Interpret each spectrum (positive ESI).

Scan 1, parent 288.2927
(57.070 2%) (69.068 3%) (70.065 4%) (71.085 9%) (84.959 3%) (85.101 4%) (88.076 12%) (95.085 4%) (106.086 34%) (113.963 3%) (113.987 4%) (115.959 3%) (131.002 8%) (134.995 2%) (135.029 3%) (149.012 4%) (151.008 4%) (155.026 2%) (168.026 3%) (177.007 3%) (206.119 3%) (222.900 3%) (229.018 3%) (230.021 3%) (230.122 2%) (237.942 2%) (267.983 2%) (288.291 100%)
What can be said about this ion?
Low-mass fragments fit 88.076 C4H10NO+, 85.101 C6H13+, 71.085 C5H11+, 70.065 C4H8N+, 57.070 C4H9+. Formula: undetermined. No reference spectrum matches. Observed at 1617 s.

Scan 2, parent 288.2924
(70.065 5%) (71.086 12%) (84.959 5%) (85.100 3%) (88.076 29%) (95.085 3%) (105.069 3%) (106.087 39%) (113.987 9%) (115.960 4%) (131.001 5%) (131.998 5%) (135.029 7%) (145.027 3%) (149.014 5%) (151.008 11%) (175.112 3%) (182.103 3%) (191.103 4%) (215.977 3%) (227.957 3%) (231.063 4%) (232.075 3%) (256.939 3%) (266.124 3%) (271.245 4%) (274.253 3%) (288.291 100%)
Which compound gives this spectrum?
Low-mass fragments fit 88.076 C4H10NO+, 71.086 C5H11+, 70.065 C4H8N+. Formula: undetermined. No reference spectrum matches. Observed at 1618 s.

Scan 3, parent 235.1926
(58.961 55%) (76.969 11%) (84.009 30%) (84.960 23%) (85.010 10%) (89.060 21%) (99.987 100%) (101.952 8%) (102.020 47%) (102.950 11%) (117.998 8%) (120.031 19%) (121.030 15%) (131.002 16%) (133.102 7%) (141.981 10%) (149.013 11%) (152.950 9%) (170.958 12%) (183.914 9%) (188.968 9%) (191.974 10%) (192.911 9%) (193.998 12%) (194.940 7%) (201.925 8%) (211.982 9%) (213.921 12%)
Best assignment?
Low-mass fragments fit 89.060 C4H9O2+. Formula: undetermined. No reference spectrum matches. Observed at 1631 s.

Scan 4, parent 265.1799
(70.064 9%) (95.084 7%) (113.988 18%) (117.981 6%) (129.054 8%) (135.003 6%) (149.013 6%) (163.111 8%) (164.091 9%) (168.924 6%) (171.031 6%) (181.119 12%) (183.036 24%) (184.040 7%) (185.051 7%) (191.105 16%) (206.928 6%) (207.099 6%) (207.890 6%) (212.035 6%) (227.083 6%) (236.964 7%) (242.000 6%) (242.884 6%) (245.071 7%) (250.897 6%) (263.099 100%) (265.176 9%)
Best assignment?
Low-mass fragments fit 70.064 C4H8N+. Formula: undetermined. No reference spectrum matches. Observed at 1631 s.

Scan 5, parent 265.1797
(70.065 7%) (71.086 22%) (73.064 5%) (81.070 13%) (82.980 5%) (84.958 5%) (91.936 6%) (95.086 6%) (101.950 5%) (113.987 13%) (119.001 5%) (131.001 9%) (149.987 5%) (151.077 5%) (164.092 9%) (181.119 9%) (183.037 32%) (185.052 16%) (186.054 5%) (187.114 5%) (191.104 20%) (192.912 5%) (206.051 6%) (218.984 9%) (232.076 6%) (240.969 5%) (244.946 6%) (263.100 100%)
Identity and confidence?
Ion formula probably C16H25O3+. The call may need more than this one scan. Much of the strong signal is not assigned to this ion. Observed at 1632 s.

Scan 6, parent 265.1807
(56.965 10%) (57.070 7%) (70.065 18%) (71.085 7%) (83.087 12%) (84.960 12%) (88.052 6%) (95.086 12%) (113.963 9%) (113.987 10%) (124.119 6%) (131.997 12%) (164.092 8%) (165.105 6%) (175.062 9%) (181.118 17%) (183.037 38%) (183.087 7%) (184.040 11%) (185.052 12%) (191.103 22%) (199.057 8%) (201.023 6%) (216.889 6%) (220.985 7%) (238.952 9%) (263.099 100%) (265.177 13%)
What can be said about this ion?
Low-mass fragments fit 95.086 C7H11+, 71.085 C5H11+, 70.065 C4H8N+, 57.070 C4H9+. Formula: undetermined. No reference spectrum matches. Observed at 1636 s.

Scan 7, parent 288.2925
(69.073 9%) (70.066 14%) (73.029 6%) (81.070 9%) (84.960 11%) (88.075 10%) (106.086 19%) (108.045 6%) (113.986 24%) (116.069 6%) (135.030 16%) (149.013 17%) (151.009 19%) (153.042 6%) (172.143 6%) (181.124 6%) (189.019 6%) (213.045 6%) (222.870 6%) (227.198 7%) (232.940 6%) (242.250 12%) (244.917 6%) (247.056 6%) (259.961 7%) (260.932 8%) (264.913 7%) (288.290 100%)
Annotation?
Losses from the precursor: C2H6O to 242.250. Low-mass fragments fit 88.075 C4H10NO+, 81.070 C6H9+, 73.029 C3H5O2+, 70.066 C4H8N+. Formula: undetermined. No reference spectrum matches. Observed at 1638 s.

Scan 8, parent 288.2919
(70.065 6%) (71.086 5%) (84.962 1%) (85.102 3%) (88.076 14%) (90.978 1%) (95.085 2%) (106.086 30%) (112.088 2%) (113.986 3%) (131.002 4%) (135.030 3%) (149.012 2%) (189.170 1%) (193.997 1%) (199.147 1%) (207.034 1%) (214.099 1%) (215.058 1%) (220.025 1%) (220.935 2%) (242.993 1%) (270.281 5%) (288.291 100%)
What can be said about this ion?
Losses from the precursor: H2O to 270.281. Low-mass fragments fit 88.076 C4H10NO+, 85.102 C6H13+, 71.086 C5H11+, 70.065 C4H8N+. Formula: undetermined. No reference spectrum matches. Observed at 1640 s.

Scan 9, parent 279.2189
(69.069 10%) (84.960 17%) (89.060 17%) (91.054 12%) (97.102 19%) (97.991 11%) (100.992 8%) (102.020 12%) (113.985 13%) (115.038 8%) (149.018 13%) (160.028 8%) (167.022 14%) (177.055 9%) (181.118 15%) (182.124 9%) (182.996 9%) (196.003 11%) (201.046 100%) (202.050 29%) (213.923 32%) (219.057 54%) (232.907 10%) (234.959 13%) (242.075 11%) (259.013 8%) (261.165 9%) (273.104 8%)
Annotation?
Low-mass fragments fit 69.069 C5H9+. Formula: undetermined. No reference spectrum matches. Observed at 1642 s.

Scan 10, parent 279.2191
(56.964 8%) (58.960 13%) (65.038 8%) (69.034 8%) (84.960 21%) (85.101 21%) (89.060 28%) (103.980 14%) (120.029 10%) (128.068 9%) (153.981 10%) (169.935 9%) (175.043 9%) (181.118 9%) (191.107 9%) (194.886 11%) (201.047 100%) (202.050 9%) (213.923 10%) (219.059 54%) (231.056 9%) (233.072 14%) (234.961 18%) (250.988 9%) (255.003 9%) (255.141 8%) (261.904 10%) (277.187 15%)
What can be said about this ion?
Low-mass fragments fit 85.101 C6H13+, 69.034 C4H5O+, 65.038 C5H5+. Formula: undetermined. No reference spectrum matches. Observed at 1644 s.

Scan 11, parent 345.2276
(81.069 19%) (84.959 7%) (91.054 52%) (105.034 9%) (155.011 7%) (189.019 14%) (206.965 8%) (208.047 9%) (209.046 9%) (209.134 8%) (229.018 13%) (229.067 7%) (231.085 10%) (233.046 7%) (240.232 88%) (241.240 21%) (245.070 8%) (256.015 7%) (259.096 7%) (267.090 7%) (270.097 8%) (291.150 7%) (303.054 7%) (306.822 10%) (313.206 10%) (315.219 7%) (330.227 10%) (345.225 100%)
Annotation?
Low-mass fragments fit 91.054 C7H7+, 81.069 C6H9+. Formula: undetermined. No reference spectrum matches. Observed at 1651 s.

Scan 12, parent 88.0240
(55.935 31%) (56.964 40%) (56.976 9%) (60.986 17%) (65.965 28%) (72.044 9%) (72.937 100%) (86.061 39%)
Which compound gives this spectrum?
Formula: undetermined. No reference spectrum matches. Observed at 1652 s.

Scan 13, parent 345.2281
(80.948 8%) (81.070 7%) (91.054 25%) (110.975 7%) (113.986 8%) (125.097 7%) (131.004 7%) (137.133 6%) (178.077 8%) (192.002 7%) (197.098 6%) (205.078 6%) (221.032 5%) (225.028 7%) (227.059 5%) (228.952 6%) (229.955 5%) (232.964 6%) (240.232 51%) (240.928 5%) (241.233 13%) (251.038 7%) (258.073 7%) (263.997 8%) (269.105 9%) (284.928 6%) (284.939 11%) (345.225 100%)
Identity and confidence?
Low-mass fragments fit 137.133 C10H17+, 125.097 C8H13O+, 91.054 C7H7+, 81.070 C6H9+. Formula: undetermined. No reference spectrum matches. Observed at 1653 s.

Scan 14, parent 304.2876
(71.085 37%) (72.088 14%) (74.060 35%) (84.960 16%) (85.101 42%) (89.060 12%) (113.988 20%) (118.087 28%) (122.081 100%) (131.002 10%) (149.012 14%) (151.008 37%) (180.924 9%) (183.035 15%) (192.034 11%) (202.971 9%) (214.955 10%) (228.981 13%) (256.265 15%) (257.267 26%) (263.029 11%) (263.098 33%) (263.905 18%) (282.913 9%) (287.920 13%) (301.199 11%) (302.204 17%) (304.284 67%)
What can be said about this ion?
Low-mass fragments fit 89.060 C4H9O2+, 85.101 C6H13+, 74.060 C3H8NO+, 71.085 C5H11+. Formula: undetermined. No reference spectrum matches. Observed at 1667 s.

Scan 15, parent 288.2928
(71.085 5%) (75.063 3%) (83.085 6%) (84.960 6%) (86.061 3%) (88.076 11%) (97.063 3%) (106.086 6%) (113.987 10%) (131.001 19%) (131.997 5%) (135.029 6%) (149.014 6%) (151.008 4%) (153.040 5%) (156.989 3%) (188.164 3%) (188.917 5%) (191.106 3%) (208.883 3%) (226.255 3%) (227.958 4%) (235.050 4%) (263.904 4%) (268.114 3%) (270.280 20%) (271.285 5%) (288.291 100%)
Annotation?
Low-mass fragments fit 88.076 C4H10NO+, 86.061 C4H8NO+, 83.085 C6H11+, 71.085 C5H11+. Formula: undetermined. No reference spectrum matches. Observed at 1670 s.

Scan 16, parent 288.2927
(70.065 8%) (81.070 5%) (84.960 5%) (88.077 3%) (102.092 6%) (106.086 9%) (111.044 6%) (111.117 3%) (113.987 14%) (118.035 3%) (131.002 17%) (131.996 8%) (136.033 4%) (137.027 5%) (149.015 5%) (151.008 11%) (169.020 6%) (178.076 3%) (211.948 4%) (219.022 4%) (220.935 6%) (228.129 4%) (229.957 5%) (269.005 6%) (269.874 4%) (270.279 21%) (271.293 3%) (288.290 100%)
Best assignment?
Low-mass fragments fit 88.077 C4H10NO+, 81.070 C6H9+, 70.065 C4H8N+. Formula: undetermined. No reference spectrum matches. Observed at 1671 s.

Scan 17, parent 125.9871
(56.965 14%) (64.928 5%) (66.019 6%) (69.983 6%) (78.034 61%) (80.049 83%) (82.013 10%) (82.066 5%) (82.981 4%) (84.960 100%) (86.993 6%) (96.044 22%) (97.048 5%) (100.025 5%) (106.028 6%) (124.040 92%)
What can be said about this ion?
Formula: undetermined. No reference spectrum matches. Observed at 1678 s.

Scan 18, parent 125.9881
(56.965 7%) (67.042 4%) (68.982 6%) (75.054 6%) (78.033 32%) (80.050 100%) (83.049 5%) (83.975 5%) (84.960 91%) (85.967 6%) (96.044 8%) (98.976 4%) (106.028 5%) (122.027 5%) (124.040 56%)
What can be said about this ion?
Formula: undetermined. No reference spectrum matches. Observed at 1678 s.

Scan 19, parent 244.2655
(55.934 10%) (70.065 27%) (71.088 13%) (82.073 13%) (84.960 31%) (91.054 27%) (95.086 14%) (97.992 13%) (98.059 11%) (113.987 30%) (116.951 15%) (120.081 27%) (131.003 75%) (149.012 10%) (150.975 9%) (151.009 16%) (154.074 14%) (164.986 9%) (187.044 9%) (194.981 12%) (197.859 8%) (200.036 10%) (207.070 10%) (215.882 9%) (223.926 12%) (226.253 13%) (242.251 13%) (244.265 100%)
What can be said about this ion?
Formula: undetermined. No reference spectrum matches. Observed at 1680 s.

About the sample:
Mass spectrometer: maXis
This injection: run type: blank
Data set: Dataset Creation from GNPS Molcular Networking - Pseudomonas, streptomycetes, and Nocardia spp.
